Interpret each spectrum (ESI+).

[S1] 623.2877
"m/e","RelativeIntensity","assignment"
"83.050","59","C5H7O+"
"89.060","43","C4H9O2+"
"111.044","176","C6H7O2+"
"129.055","57","C6H9O3+"
"155.070","1000",""
"156.073","95",""
"173.081","823","C8H13O4+"
"174.084","68",""
"217.107","438","C10H17O5+"
"218.110","57",""
"261.133","250","C12H21O6+"
"262.136","44",""
"345.154","65","C16H25O8+"
"389.180","382","C18H29O9+"
"390.183","87",""
"433.206","76","C20H33O10+"
"605.279","109","C28H45O14+ loss of H2O"
"606.282","49",""
Interpretation: Likely formula C28H46O15 ([M+H]+, ion C28H47O15+). Retention 4.2 min.

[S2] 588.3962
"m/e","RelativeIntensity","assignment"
"85.065","211","C5H9O+"
"87.045","349","C4H7O2+"
"89.060","176","C4H9O2+"
"103.076","1000","C5H11O2+"
"104.079","46",""
"117.091","65","C6H13O2+"
"129.091","370","C7H13O2+"
"131.108","62",""
"133.088","93",""
"147.101","485","C7H15O3+"
"173.117","218","C9H17O3+"
"177.115","41",""
"191.128","43","C9H19O4+"
Interpretation: Likely formula C27H54O12 ([M+NH4]+, ion C27H58NO12+). Retention 4.1 min.

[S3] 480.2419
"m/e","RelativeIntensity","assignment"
"83.050","56","C5H7O+"
"111.044","132","C6H7O2+"
"129.055","44","C6H9O3+"
"155.070","1000",""
"156.073","169",""
"157.075","54",""
"173.081","236","C8H13O4+"
"174.084","41",""
"205.016","53",""
"217.107","180","C10H17O5+"
"266.079","149",""
"389.180","96","C18H29O9+ loss of C3H9NO2"
"433.206","780","C20H33O10+ loss of CH5NO"
"434.210","227",""
"435.212","44",""
Interpretation: Best ion formula, uncertain: C21H38NO11+. Retention 4.1 min.

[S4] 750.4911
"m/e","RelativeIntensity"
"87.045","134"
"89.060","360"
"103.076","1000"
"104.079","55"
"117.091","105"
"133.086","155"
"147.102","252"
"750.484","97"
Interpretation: Low-mass fragments fit 103.076 C5H11O2+, 89.060 C4H9O2+, 87.045 C4H7O2+. Commonly read as 89.060 (polyethylene glycol unit), though other structures fit. Ranked ion formulas (unconfirmed): C38H73NO11P+ 0.19. Retention 4.1 min.

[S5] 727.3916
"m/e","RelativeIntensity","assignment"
"149.073","5","C8H14K+"
"155.070","6",""
"727.387","1000","C32H64KO15+ precursor"
Interpretation: Best ion formula, uncertain: C32H64KO15+. This ion alone may not settle the call. Retention 4.0 min.

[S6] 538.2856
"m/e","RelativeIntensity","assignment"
"83.050","48","C5H7O+"
"89.060","88","C4H9O2+"
"111.044","151","C6H7O2+"
"133.086","43",""
"155.070","1000",""
"156.073","90",""
"173.081","347","C8H13O4+"
"217.107","291","C10H17O5+"
"261.133","58","C12H21O6+"
"389.180","134","C18H29O9+"
"433.206","81","C20H33O10+"
"477.233","77","C22H37O11+ loss of C2H7NO"
"521.259","333","C24H41O12+ loss of NH3"
"522.262","114",""
Interpretation: Likely formula C24H40O12 ([M+NH4]+, ion C24H44NO12+). Class: Carboxylic acids and derivatives. Retention 4.2 min.

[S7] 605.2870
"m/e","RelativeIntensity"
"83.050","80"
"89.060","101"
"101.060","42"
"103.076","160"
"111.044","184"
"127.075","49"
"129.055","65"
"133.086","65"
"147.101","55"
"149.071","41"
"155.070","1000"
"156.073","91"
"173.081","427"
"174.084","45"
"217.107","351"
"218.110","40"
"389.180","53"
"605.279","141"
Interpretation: Low-mass fragments fit 103.076 C5H11O2+, 89.060 C4H9O2+, 83.050 C5H7O+. Retention 4.1 min.

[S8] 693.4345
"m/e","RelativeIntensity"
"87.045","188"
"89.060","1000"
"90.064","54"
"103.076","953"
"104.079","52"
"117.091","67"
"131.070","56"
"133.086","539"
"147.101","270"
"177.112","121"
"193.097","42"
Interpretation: Low-mass fragments fit 103.076 C5H11O2+, 89.060 C4H9O2+, 87.045 C4H7O2+. Commonly read as 89.060 (polyethylene glycol unit), though other structures fit. Retention 4.1 min.

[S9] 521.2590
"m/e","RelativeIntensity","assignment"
"83.050","57","C5H7O+"
"89.060","113","C4H9O2+"
"111.044","136","C6H7O2+"
"133.086","55",""
"155.070","1000",""
"156.073","100",""
"173.081","358","C8H13O4+"
"217.107","361","C10H17O5+"
"218.110","43",""
"261.133","66","C12H21O6+"
"345.154","51","C16H25O8+"
"389.180","172","C18H29O9+"
"390.184","43",""
"433.206","95","C20H33O10+ loss of C4H8O2"
"477.233","84","C22H37O11+ loss of C2H4O"
"521.258","149","C24H41O12+ precursor"
Interpretation: Likely formula C24H40O12 ([M+H]+, ion C24H41O12+). Class: Carboxylic acids and derivatives. Retention 4.2 min.

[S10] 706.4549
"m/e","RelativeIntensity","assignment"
"87.045","111","C4H7O2+"
"89.060","288","C4H9O2+"
"103.076","1000","C5H11O2+"
"104.079","56",""
"117.091","102","C6H13O2+"
"133.086","137",""
"147.101","262","C7H15O3+"
"706.457","114","C32H68NO15+ precursor"
Interpretation: Best ion formula, uncertain: C32H68NO15+. Retention 4.0 min.
Chance of each structure for C32H64O15 [M+NH4]+: C=CCOCCOCCOCCOCCOCCOCCOCCOCCOCCOCCOCCOCCOCCOCCOC, p=0.30; COCCOCCOCCOCCOCCOCCOCCOCCOCCOCCOCCOCCOCCOC1CCCCO1 (in silico), p=0.03; C=C(C)OCCOCCOCCOCCOCCOCCOCCOCCOCCOCCOCCOCCOCCOCCOC (in silico), p=0.03; not listed, p=0.64

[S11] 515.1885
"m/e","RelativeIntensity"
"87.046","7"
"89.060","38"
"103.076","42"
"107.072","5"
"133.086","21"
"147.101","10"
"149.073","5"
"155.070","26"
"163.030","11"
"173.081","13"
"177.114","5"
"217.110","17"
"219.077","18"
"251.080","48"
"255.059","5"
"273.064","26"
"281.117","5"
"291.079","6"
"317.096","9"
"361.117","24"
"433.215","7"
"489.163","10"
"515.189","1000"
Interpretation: Composition C22H36KO11+; not identified further. This ion alone may not settle the call. Retention 4.2 min.

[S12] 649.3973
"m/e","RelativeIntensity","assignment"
"87.045","173","C4H7O2+"
"89.060","1000","C4H9O2+"
"90.063","43",""
"103.076","968","C5H11O2+"
"104.079","57",""
"117.091","64","C6H13O2+"
"131.070","42","C6H11O3+"
"133.086","570",""
"134.089","42",""
"147.101","276","C7H15O3+"
"177.112","121","C8H17O4+"
Interpretation: [M+H]+ of C29H60O15; best candidate, uncertain: COCCOCCOCCOCCOCCOCCOCCOCCOCCOCCOCCOCCOCCOCCO. Retention 4.1 min.
Chance of each structure for C29H60O15 [M+H]+: COCCOCCOCCOCCOCCOCCOCCOCCOCCOCCOCCOCCOCCOCCO, p=0.56; not listed, p=0.44

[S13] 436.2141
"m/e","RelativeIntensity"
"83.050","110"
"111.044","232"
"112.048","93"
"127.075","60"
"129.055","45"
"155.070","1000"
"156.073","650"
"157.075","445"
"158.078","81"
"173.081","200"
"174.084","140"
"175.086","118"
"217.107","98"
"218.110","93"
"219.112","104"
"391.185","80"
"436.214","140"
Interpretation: Reads as magnesium adduct ion (MgC16H34N3O9+). Retention 4.0 min.

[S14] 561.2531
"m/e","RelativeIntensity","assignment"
"83.050","64","C5H7O+"
"89.060","65","C4H9O2+"
"101.060","45","C5H9O2+"
"103.076","62","C5H11O2+"
"111.044","236","C6H7O2+"
"129.055","83","C6H9O3+"
"155.070","1000",""
"156.073","100",""
"173.081","640","C8H13O4+"
"174.084","65",""
"217.107","353","C10H17O5+"
"218.110","45",""
"219.076","56",""
"389.180","119",""
"433.206","125",""
Interpretation: Likely formula C24H42O13 ([M+Na]+, ion C24H42NaO13+). This ion alone may not settle the call. Retention 4.1 min.

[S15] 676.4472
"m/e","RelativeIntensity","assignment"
"85.065","266","C5H9O+"
"87.045","433","C4H7O2+"
"89.060","166","C4H9O2+"
"103.076","1000","C5H11O2+"
"104.079","58",""
"117.091","83","C6H13O2+"
"129.091","425","C7H13O2+"
"131.107","44","C7H15O2+"
"133.086","88",""
"147.101","443","C7H15O3+"
"173.117","203","C9H17O3+"
Interpretation: Likely formula C31H62O14 ([M+NH4]+, ion C31H66NO14+). Retention 4.2 min.

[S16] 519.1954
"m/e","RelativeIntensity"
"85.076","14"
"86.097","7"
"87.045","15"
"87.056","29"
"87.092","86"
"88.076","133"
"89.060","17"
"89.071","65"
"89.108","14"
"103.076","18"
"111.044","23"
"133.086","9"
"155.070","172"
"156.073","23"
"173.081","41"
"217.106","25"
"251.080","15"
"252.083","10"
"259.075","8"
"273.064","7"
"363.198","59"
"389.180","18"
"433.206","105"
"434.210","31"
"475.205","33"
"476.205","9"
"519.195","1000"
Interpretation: Losses from the precursor: CO2 to 475.205. Low-mass fragments fit 89.108 C4H13N2+, 89.071 C3H9N2O+, 89.060 C4H9O2+, 88.076 C4H10NO+, 87.092 C4H11N2+, 87.056 C3H7N2O+, 87.045 C4H7O2+, 85.076 C4H9N2+. Ranked ion formulas (unconfirmed): C29H31N2O5S+ 0.08. Retention 4.0 min.

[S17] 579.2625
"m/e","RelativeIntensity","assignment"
"83.050","56","C5H7O+"
"87.045","51","C4H7O2+"
"89.060","44","C4H9O2+"
"101.060","50","C5H9O2+"
"111.044","253","C6H7O2+"
"129.055","81","C6H9O3+"
"155.070","954",""
"156.073","87",""
"173.081","1000","C8H13O4+"
"174.084","95",""
"199.096","53","C10H15O4+"
"217.107","806","C10H17O5+"
"218.110","97",""
"261.133","57","C12H21O6+"
"345.154","68","C16H25O8+"
"389.180","175","C18H29O9+"
"390.183","41",""
"433.206","270","C20H33O10+"
"434.209","69",""
Interpretation: Likely formula C26H42O14 ([M+H]+, ion C26H43O14+). Retention 4.1 min.
Chance of each structure for C26H42O14 [M+H]+: O=C(O)CCCCC(=O)OCCOCCOC(=O)CCCCC(=O)OCCOCCOC(=O)CCCCC(=O)O (in silico), p=0.18; not listed, p=0.82

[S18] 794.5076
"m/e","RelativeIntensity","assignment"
"87.045","146","C4H7O2+"
"89.060","401","C4H9O2+"
"103.076","1000","C5H11O2+"
"104.079","58",""
"113.060","44","C6H9O2+"
"117.091","123","C6H13O2+"
"133.086","187",""
"147.101","271","C7H15O3+"
"177.112","44","C8H17O4+"
"794.510","111","C36H76NO17+ precursor"
Interpretation: Best ion formula, uncertain: C36H76NO17+. Retention 4.1 min.
Chance of each structure for C36H72O17 [M+NH4]+: C=CCOCCOCCOCCOCCOCCOCCOCCOCCOCCOCCOCCOCCOCCOCCOCCOCCOC, p=0.39; C=COCCCOCCOCCOCCOCCOCCOCCOCCOCCOCCOCCOCCOCCOCCOCCOCCOC, p=0.06; not listed, p=0.55

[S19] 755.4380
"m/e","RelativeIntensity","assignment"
"111.042","10","C4H8NaO2+"
"141.052","7","C5H10NaO3+"
"155.068","9",""
"169.083","8","C7H14NaO3+"
"185.078","9","C7H14NaO4+"
"199.094","7","C8H16NaO4+"
"213.109","9","C9H18NaO4+"
"214.117","7",""
"227.126","5","C10H20NaO4+"
"229.105","6","C9H18NaO5+"
"257.136","11","C11H22NaO5+"
"271.151","12","C12H24NaO5+"
"301.162","8","C13H26NaO6+"
"345.188","6","C15H30NaO7+"
"389.213","9",""
"405.210","5","C17H34NaO9+"
"433.241","6","C19H38NaO9+"
"477.266","10","C21H42NaO10+"
"493.262","7","C21H42NaO11+"
"537.289","6","C23H46NaO12+"
"565.318","11","C25H50NaO12+"
"581.312","7","C25H50NaO13+"
"625.339","6","C27H54NaO14+"
"653.371","12","C29H58NaO14+"
"669.365","8","C29H58NaO15+ loss of C5H10O"
"697.397","23","C31H62NaO15+ loss of C3H6O"
"698.399","10",""
"755.439","1000","C34H68NaO16+ precursor"
Interpretation: Likely formula C34H68O16 ([M+Na]+, ion C34H68NaO16+). Retention 4.1 min.
Chance of each structure for C34H68O16 [M+Na]+: C=CCOCCOCCOCCOCCOCCOCCOCCOCCOCCOCCOCCOCCOCCOCCOCCOC, p=0.41; C=COCCCOCCOCCOCCOCCOCCOCCOCCOCCOCCOCCOCCOCCOCCOCCOC, p=0.03; not listed, p=0.56

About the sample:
Sample origin: Homo sapiens
Acquired on: Q Exactive
Preparation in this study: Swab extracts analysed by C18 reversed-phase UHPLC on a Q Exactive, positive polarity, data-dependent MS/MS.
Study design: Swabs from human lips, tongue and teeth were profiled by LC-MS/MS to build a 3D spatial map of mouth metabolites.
Material: mouth swab
Method: C18 RP-UHPLC, Q Exactive, positive mode
Study: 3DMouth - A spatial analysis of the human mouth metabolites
Tags: Human, Swab, Mouth, Teeth
MassIVE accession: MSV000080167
